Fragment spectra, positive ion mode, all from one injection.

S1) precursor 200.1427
119.0724 6
143.0711 12
157.0841 9
158.0611 6
170.0953 96 C12H12N+ loss of C2H6
171.1018 40
172.1014 5
175.0608 9
184.1157 4
200.1425 100 C14H18N+ (precursor)
Assignment: C14H18N+; most likely C14H17N as [M+H]+. No structure assigned. This scan alone may not settle the call. RT = 5.3 min

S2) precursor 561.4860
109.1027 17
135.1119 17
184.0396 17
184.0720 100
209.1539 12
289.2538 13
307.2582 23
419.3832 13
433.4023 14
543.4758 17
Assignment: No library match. No formula scored well. Precursor loses H2O to 543.4758. Small ions: 135.1119 C5H15N2O2+. RT = 6.3 min

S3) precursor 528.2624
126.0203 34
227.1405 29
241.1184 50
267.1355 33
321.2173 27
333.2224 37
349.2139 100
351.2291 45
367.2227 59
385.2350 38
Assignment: Ion formula probably C26H42NO8S+. This scan alone may not settle the call. RT = 3.6 min

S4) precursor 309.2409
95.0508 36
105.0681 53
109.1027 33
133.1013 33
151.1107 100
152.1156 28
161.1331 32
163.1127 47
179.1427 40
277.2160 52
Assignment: Composition C19H33O3+; not identified further. This scan alone may not settle the call. RT = 7.0 min

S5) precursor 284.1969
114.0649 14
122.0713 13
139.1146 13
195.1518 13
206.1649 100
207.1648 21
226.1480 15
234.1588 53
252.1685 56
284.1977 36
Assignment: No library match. Tentative formulas, best first: C14H26N3O3+ 0.58. If right, neutral C14H25N3O3, [M+H]+. Under C14H26N3O3+: peaks explained: 234.1588 C13H20N3O+, 206.1649 C12H20N3+, 122.0713 C6H8N3+. RT = 3.7 min

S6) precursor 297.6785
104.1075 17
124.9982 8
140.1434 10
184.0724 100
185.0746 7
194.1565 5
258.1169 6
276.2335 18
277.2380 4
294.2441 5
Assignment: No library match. No formula scored well. RT = 3.7 min

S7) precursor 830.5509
146.9808 7 C2H5NaO4P+
184.0728 70
462.2510 5
647.4838 100
648.4880 42
649.4892 9
771.4766 66 C39H73NaO11P+ loss of C3H9N
772.4874 32
773.4795 8
830.5552 54 C42H82NNaO11P+ (precursor)
Assignment: Likely the lipid PC 34:1;O3 (C42H82NO11P, [M+Na]+). RT = 6.7 min

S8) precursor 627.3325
184.0731 18
227.1428 19 C16H19O+
295.2045 19
319.2410 33
337.2524 100
338.2511 26
462.2672 78
463.2690 20
466.2930 32 C29H40NO4+ loss of C2H11NO5S
591.3109 30 C31H47N2O7S+ loss of 2 H2O
Assignment: Ion formula probably C31H51N2O9S+. RT = 4.5 min

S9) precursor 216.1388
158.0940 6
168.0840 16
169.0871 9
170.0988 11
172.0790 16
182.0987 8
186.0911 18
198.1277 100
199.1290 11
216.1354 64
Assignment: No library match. Tentative formulas, best first: C14H18NO+ 0.40. Precursor loses H2O to 198.1277. RT = 2.7 min

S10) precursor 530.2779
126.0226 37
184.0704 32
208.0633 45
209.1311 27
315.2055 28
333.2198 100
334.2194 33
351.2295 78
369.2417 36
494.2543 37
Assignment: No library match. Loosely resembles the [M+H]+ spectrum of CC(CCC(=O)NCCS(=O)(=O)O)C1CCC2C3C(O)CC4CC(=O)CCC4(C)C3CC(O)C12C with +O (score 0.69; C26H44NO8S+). No formula scored well. Precursor loses 2 H2O to 494.2543. RT = 3.7 min

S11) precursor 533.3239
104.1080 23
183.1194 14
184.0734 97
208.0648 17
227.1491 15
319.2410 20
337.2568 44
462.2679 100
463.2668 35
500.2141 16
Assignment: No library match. No formula scored well. RT = 4.4 min

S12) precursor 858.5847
184.0735 100
185.0767 5
675.3929 5
675.5162 51 C41H71O7+ loss of C5H14NO4P
676.5221 26
677.5190 7
799.5096 35 C43H76O11P+ loss of C3H9N
800.5172 20 C43H77O11P+•
801.5232 5
858.5751 29 C46H85NO11P+ (precursor)
Assignment: C46H85NO11P+; most likely C46H84NO11P as [M+H]+. No structure assigned. This scan alone may not settle the call. RT = 7.3 min

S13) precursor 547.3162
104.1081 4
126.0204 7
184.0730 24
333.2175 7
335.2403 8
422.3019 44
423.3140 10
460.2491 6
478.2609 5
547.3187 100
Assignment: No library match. Tentative formulas, best first: C25H47N4O7S+ 0.08. RT = 3.8 min

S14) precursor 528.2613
126.0208 34 C2H8NO3S+
199.1479 18 C15H19+
208.0637 41 C7H14NO4S+
209.1323 30 C16H17+
227.1442 34
317.2255 36 C24H29+
335.2350 100 C24H31O+ loss of C2H11NO7S
351.2324 18
353.2440 17
460.2493 53
Assignment: Ion formula probably C26H42NO8S+. Likely class: Steroids and steroid derivatives. RT = 3.5 min

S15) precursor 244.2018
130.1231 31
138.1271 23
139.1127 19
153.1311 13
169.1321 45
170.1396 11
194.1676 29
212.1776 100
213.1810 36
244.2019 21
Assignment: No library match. No formula scored well. Small ions: 138.1271 C9H16N+, 130.1231 C7H16NO+. RT = 3.7 min

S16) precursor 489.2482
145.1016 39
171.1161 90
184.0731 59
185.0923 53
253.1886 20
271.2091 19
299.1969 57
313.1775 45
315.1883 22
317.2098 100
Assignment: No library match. No formula scored well. Small ions: 171.1161 C13H15+, 145.1016 C11H13+. RT = 4.8 min

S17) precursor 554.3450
104.1068 15 C5H14NO+
124.9987 2
184.0723 100
185.0756 6
258.1105 3
518.3162 2
536.2400 4
536.3104 2
536.3358 3
554.3464 3 C26H53NO9P+ (precursor)
Assignment: C26H53NO9P+; most likely C26H52NO9P as [M+H]+. No structure assigned. Likely class: Glycerophospholipids. RT = 4.3 min.
Candidates for C26H52NO9P [M+H]+, with the chance of each: CC(=O)OC(COCCCCCCCCCCCCCCCC(=O)O)COP(=O)([O-])OCC[N+](C)(C)C, p=9% | other, p=91%

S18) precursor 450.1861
104.1079 50
146.9798 21 C3HNO6+•
184.0716 17
236.0913 9 C12H14NO4+
239.1254 10 C11H20NaO4+
245.1327 10
267.1169 25
391.1122 100 C14H25NaO9P+ loss of C3H9N
392.1175 12
450.1840 7 C17H34NNaO9P+ (precursor)
Assignment: Likely the lipid LPC 9:1;O2 (C17H34NO9P, [M+Na]+). RT = 2.9 min

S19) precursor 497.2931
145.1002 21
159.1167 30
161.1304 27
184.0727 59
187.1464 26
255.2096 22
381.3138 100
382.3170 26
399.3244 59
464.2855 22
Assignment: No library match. No formula scored well. Small ions: 159.1167 C12H15+, 145.1002 C11H13+. RT = 4.9 min

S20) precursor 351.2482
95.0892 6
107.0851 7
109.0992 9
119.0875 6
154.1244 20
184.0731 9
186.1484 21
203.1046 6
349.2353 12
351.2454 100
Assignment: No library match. No formula scored well. Small ions: 107.0851 C8H11+. RT = 6.2 min

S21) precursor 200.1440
143.0723 6
144.0830 5
157.0913 7
158.1004 3
169.0864 2
170.0966 65 C12H12N+ loss of C2H6
171.1052 40
172.1058 4
175.0623 8
200.1430 100 C14H18N+ (precursor)
Assignment: Ion formula probably C14H18N+. This scan alone may not settle the call. RT = 5.1 min

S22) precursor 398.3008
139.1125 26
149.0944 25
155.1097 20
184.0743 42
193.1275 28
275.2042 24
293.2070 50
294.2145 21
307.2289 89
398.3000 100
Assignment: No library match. No formula scored well. Small ions: 139.1125 C9H15O+. RT = 4.5 min

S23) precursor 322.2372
123.0666 2
136.0771 3
179.1315 5
192.1385 2 C12H18NO+ loss of C7H14O2
262.2179 7
263.2193 2
290.2108 51 C18H28NO2+ loss of CH4O
291.1760 2
291.2140 11
322.2360 100 C19H32NO3+ (precursor)
Assignment: Ion formula probably C19H32NO3+. This scan alone may not settle the call. RT = 4.4 min

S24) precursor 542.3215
104.1080 7
109.0958 4
146.9807 20 C2H5NaO4P+
184.0739 100
185.0764 6
186.0859 4
211.0574 4
337.2728 10
445.2874 6
483.2495 8 C23H41NaO7P+ loss of C3H9N
Assignment: Ion formula probably C26H50NNaO7P+. Likely class: Glycerophospholipids. RT = 5.7 min

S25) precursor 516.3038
104.1064 11 C5H14NO+
126.0203 10
146.9810 11
184.0736 100
208.0672 9
209.1334 8 C16H17+
213.1605 8
227.1427 10 C16H19O+
337.2506 20
462.2706 10
Assignment: Tentatively the lipid LPC 18:4 (C26H46NO7P, [M+H]+). This scan alone may not settle the call. RT = 5.5 min

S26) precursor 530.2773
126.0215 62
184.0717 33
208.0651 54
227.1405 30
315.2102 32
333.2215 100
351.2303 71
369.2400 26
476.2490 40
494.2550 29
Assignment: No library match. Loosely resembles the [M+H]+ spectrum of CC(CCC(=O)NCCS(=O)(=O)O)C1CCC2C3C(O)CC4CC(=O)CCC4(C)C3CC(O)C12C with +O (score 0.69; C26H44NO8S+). No formula scored well. Precursor loses 2 H2O to 494.2550. RT = 3.7 min

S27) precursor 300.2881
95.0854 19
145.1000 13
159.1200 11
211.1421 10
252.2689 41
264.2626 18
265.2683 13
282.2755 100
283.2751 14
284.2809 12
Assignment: Composition C18H38NO2+; not identified further. RT = 5.4 min

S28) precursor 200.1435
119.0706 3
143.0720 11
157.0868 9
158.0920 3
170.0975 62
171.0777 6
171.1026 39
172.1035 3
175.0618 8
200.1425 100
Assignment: Ion formula probably C14H18N+. This spectrum alone may not be enough to confirm it. RT = 4.3 min

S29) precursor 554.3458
104.1064 22 C5H14NO+
124.9960 4
184.0272 4
184.0729 100
185.0751 8
256.1004 3
406.1934 3
424.2106 16 C18H35NO8P+ loss of C8H18O
534.3339 3
536.2440 3
Assignment: C26H53NO9P+; most likely C26H52NO9P as [M+H]+. No structure assigned. Likely class: Glycerophospholipids. RT = 5.2 min.
Candidates for C26H52NO9P [M+H]+, with the chance of each: CC(=O)OC(COCCCCCCCCCCCCCCCC(=O)O)COP(=O)([O-])OCC[N+](C)(C)C, p=9% | other, p=91%

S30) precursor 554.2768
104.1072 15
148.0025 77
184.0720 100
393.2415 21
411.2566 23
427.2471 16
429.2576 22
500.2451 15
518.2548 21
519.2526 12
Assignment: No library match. No formula scored well. Precursor loses 2 H2O to 518.2548, 3 H2O to 500.2451. Small ions: 104.1072 C5H14NO+. RT = 3.9 min

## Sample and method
Source given for the study: animalia
Instrument: maXis
Preparation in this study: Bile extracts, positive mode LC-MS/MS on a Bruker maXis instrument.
Method: positive mode LC-MS/MS, maXis
Material: bile
Dataset: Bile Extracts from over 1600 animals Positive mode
Tags: Bile Acids, Animals, Bile Salts
MassIVE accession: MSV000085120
